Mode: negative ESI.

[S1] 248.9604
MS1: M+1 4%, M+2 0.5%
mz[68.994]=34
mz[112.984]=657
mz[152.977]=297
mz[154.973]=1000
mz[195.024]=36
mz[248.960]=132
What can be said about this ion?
Reads as inorganic or metal-containing ion. Eluted at 36.7 min. Collision energy 21.5.

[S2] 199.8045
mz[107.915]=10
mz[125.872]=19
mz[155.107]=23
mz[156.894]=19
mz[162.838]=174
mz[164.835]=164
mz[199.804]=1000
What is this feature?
Reads as inorganic or metal-containing ion. This scan alone may not settle the call. Eluted at 36.6 min. Collision energy 21.5.

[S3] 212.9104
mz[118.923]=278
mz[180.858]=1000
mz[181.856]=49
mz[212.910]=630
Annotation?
Reads as inorganic or metal-containing ion. The spectrum may be mixed. Eluted at 36.6 min. Collision energy 21.5.

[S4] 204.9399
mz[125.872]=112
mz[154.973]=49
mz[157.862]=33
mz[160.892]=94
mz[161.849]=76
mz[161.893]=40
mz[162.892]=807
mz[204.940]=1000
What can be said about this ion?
Reads as inorganic or metal-containing ion. Eluted at 36.7 min. Collision energy 21.5.

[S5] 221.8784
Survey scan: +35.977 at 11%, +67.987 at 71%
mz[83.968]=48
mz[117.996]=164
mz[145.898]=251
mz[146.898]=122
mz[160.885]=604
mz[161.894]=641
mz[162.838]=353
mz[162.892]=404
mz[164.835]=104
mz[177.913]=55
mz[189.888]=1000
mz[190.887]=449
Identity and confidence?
Reads as inorganic or metal-containing ion. Eluted at 36.6 min. Collision energy 21.5.

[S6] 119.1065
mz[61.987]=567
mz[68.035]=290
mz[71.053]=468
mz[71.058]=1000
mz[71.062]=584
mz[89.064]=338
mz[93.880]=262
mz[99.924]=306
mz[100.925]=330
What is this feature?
Reads as inorganic or metal-containing ion. This scan alone may not settle the call. The spectrum may be mixed. Eluted at 36.7 min. Collision energy 21.5.

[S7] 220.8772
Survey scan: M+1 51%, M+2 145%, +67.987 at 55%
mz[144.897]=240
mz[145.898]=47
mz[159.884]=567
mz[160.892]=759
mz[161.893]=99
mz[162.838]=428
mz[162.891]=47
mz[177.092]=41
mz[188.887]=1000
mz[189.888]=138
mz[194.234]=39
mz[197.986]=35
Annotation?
Reads as inorganic or metal-containing ion. Eluted at 36.6 min. Collision energy 21.5.

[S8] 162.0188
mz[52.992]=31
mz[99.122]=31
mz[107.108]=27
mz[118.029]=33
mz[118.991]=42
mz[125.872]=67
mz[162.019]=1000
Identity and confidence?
Reads as inorganic or metal-containing ion. This scan alone may not settle the call. Eluted at 36.6 min. Collision energy 21.5.

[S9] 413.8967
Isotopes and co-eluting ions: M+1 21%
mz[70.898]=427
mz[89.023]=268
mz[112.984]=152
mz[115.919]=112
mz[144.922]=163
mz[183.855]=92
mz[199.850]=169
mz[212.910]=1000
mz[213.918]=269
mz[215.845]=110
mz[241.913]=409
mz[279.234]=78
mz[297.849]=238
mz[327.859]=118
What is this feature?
Reads as inorganic or metal-containing ion. Eluted at 36.6 min. Collision energy 21.5.

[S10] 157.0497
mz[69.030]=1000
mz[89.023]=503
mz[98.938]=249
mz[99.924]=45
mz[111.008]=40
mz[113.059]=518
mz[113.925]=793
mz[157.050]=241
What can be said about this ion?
Reads as inorganic or metal-containing ion. This scan alone may not settle the call. The spectrum may be mixed. Eluted at 36.7 min. Collision energy 21.5.

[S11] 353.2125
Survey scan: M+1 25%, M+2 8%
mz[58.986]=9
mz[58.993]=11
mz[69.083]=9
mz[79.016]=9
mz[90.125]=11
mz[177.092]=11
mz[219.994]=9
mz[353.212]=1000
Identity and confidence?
Best ion formula, uncertain: C23H29O3-. Eluted at 36.6 min. Collision energy 21.5.

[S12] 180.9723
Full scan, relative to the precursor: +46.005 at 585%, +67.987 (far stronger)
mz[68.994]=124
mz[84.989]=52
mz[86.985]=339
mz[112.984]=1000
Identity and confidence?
Reads as inorganic or metal-containing ion. Eluted at 36.6 min. Collision energy 21.5.

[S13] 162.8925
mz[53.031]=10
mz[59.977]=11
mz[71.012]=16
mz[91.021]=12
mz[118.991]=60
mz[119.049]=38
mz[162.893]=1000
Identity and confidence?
Reads as inorganic or metal-containing ion. This scan alone may not settle the call. Eluted at 36.6 min. Collision energy 21.5.

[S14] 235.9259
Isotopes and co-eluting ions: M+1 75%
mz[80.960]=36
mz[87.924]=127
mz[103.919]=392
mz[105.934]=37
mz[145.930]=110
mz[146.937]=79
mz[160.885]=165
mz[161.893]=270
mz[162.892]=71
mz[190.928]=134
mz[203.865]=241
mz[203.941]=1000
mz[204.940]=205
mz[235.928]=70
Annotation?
Reads as inorganic or metal-containing ion. Eluted at 36.7 min. Collision energy 21.5.

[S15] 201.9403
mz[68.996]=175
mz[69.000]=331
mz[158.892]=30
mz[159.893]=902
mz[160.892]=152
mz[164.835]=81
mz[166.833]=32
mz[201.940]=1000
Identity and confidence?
Reads as inorganic or metal-containing ion. Eluted at 36.6 min. Collision energy 21.5.

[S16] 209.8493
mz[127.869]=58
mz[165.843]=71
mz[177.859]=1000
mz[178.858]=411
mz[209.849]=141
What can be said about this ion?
Reads as inorganic or metal-containing ion. Eluted at 36.6 min. Collision energy 21.5.

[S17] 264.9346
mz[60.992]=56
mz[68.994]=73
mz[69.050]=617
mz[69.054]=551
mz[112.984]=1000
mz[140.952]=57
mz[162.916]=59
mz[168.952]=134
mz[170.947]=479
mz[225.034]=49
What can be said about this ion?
Reads as inorganic or metal-containing ion. This scan alone may not settle the call. Eluted at 36.7 min. Collision energy 21.5.

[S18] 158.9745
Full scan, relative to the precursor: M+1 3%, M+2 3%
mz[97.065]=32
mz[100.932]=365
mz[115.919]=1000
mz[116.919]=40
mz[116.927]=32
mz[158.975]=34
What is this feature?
Reads as inorganic or metal-containing ion. Eluted at 36.7 min. Collision energy 21.5.

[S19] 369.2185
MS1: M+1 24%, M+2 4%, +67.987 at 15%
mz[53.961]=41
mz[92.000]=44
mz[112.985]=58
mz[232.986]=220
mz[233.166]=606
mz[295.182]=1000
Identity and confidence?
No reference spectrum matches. Ranked ion formulas (unconfirmed): C22H29N2O3-, score 0.88. The first would be C22H30N2O3 as [M-H]-. If C22H29N2O3-: assigned ions: 295.182 C19H23N2O-, 233.166 C14H21N2O-. Eluted at 36.7 min. Collision energy 21.5.

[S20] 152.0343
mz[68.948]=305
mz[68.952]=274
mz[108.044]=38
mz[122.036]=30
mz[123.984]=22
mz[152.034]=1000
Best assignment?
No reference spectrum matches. Formula: undetermined. Precursor loses CO2 to 108.044. Eluted at 36.6 min. Collision energy 21.5.

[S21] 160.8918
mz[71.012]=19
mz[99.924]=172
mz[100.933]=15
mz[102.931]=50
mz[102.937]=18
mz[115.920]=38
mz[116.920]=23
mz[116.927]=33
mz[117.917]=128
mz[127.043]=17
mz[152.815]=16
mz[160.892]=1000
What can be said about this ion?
Reads as inorganic or metal-containing ion. The spectrum may be mixed. Eluted at 36.7 min. Collision energy 21.5.

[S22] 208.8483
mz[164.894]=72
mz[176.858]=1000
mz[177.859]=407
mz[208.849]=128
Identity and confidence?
Reads as inorganic or metal-containing ion. Eluted at 36.6 min. Collision energy 21.5.

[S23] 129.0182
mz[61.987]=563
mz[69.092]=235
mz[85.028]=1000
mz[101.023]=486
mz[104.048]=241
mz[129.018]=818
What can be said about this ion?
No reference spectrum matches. Formula: undetermined. Precursor loses CO to 101.023, CO2 to 85.028. The spectrum may be mixed. Eluted at 36.7 min. Collision energy 21.5.

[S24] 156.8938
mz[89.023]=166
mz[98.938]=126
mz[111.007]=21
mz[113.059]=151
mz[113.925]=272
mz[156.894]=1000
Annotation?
Reads as inorganic or metal-containing ion. The spectrum may be mixed. Eluted at 36.6 min. Collision energy 21.5.

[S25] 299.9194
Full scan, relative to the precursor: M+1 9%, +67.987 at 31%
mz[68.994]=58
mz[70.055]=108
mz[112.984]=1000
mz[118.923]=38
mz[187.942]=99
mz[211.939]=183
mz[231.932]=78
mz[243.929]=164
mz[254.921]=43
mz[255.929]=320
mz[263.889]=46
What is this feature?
Reads as inorganic or metal-containing ion. Eluted at 36.7 min. Collision energy 21.5.

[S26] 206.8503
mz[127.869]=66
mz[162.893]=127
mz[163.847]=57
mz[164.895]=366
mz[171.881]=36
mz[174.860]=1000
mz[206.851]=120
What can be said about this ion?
Reads as inorganic or metal-containing ion. The spectrum may be mixed. Eluted at 36.7 min. Collision energy 21.5.

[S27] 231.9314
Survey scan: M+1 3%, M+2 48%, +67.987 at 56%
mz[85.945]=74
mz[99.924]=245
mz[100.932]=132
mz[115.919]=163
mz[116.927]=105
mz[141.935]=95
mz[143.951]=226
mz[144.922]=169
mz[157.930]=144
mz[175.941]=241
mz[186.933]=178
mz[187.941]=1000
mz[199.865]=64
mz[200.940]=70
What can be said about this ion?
Reads as inorganic or metal-containing ion. Eluted at 36.7 min. Collision energy 21.5.

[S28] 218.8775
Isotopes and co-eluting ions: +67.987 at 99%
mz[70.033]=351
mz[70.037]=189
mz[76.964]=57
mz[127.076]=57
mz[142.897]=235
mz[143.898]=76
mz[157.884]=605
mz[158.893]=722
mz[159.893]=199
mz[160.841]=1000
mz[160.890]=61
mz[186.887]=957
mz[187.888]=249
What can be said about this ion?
Reads as inorganic or metal-containing ion. Eluted at 36.7 min. Collision energy 21.5.

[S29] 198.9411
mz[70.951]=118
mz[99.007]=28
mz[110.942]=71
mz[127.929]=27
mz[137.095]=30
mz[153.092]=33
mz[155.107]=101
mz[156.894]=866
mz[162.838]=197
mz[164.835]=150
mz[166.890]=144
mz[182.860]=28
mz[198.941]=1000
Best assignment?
Reads as inorganic or metal-containing ion. Eluted at 36.6 min. Collision energy 21.5.

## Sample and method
Organism or sample type: Solanum lycopersicum
Mass spectrometer: Thermo Q Exactive Plus Orbitrap
Strain: Moneymaker
Extract: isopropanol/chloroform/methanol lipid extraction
Material: roots
Method: C30 reversed phase, negative mode
Treatment: control (no waterlogging)
Sample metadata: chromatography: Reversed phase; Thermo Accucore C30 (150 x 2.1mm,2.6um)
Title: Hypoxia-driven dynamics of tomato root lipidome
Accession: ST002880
